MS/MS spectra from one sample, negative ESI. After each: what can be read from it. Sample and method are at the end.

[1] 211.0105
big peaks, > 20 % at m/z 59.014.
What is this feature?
Best ion formula, uncertain: C6H11O4S2-. This scan alone may not settle the call. (p = 0.89). Elutes at 1.4 min. Energy setting: 35.
Peaks: 59.014 C2H3O2-

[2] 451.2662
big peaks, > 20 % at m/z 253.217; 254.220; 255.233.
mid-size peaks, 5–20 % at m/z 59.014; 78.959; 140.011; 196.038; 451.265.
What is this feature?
Likely the lipid LPE 16:1 (C21H42NO7P, [M-H]-). What was isolated is the M+1 isotope of that ion. (p = 0.79). Elutes at 1.4 min. Energy setting: 35.

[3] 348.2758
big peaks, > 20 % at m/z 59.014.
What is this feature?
The ion is C18H38NO5-. This scan alone may not settle the call. (p = 0.94). Elutes at 1.3 min. Energy setting: 35.
Peaks: 59.014 C2H3O2-
Chance of each structure for C18H39NO5 [M-H]-: 6-(dodecylamino)hexane-1,2,3,4,5-pentol, CCCCCCCCCCCCNCC(O)C(O)C(O)C(O)CO 12%; other 88%

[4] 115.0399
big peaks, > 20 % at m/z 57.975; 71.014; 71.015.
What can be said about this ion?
Best ion formula, uncertain: C5H7O3-. (p = 0.63). Elutes at 1.3 min. Energy setting: 35.
Peaks: 71.014 C3H3O2- (loss of C2H4O)

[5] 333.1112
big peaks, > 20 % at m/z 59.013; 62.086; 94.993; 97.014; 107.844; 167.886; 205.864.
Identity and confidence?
The ion is C15H22ClO6-. Another ion of the same compound would help confirm this. Some main peaks are unassigned, so the spectrum may be mixed. Elutes at 1.4 min. Energy setting: 35.

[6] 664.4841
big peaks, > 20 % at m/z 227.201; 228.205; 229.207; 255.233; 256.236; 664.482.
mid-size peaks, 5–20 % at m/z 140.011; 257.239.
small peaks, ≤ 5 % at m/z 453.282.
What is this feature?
Best ion formula, uncertain: C35H69NO8P-. What was isolated is the M+2 isotope of that ion. Elutes at 1.3 min. Energy setting: 35.

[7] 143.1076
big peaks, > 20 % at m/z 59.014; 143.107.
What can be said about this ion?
Likely formula C8H16O2 ([M-H]-, ion C8H15O2-). (p = 0.85). Elutes at 1.4 min. Energy setting: 35.
Peaks: 59.014 C2H3O2- (loss of C6H12); 143.107 C8H15O2- precursor
Chance of each structure for C8H16O2 [M-H]-: octanoate, CCCCCCCC(=O)O 27%; Hexyl acetate, CCCCCCOC(C)=O 6%; other 67%

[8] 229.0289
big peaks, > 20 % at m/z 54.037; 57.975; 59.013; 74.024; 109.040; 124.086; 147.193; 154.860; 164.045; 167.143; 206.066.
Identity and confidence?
The ion is C8H9N2O4S-. This scan alone may not settle the call. Elutes at 1.4 min. Energy setting: 35.

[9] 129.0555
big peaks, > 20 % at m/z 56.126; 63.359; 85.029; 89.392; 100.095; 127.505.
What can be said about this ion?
The ion is C6H9O3-. This scan alone may not settle the call. Some main peaks are unassigned, so the spectrum may be mixed. The spectrum may be mixed. Elutes at 1.3 min. Energy setting: 35.

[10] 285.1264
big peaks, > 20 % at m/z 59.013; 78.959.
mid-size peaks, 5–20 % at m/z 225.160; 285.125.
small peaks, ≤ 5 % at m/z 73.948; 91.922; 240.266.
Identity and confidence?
Likely formula C14H23O4P ([M-H]-, ion C14H22O4P-). This scan alone may not settle the call. (p = 0.72). Elutes at 1.3 min. Energy setting: 35.
Peaks: 78.959 O3P-; 285.125 C14H22O4P- precursor

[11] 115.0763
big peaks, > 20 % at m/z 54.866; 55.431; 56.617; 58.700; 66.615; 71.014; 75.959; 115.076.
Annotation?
The ion is C6H11O2-. This scan alone may not settle the call. Some main peaks are unassigned, so the spectrum may be mixed. Elutes at 1.4 min. Energy setting: 35.

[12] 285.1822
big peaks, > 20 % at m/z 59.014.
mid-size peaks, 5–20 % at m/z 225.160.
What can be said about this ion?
Best ion formula, uncertain: C14H25N2O4-. (p = 0.77). Elutes at 1.4 min. Energy setting: 35.
Peaks: 59.014 C2H3O2-; 225.160 C12H21N2O2- (loss of C2H4O2)

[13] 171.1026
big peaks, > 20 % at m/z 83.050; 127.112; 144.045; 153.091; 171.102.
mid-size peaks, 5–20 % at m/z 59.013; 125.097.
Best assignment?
The ion is C9H15O3-. (p = 0.91). Elutes at 1.3 min. Energy setting: 35.
Peaks: 59.013 C2H3O2-; 83.050 C5H7O- (loss of C4H8O2); 125.097 C8H13O- (loss of CH2O2); 127.112 C8H15O- (loss of CO2); 153.091 C9H13O2- (loss of H2O); 171.102 C9H15O3- precursor

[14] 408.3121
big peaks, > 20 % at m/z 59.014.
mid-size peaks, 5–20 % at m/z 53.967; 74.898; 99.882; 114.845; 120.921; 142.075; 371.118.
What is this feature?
Best ion formula, uncertain: C24H42NO4-. This scan alone may not settle the call. Some main peaks are unassigned, so the spectrum may be mixed. Elutes at 1.4 min. Energy setting: 35.

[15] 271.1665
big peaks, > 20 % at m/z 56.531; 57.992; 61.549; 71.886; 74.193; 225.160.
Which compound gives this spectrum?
The ion is C13H23N2O4-. Some main peaks are unassigned, so the spectrum may be mixed. Elutes at 1.4 min. Energy setting: 35.

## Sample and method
Sample origin: Vibrio cholerae
Instrument: Thermo Fusion Orbitrap
Study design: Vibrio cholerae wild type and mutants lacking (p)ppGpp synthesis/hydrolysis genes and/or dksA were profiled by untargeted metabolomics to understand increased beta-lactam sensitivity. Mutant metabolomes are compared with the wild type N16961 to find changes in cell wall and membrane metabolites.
Method: hilic neg
Strain: N16961 background
Material: bacterial cells
Sample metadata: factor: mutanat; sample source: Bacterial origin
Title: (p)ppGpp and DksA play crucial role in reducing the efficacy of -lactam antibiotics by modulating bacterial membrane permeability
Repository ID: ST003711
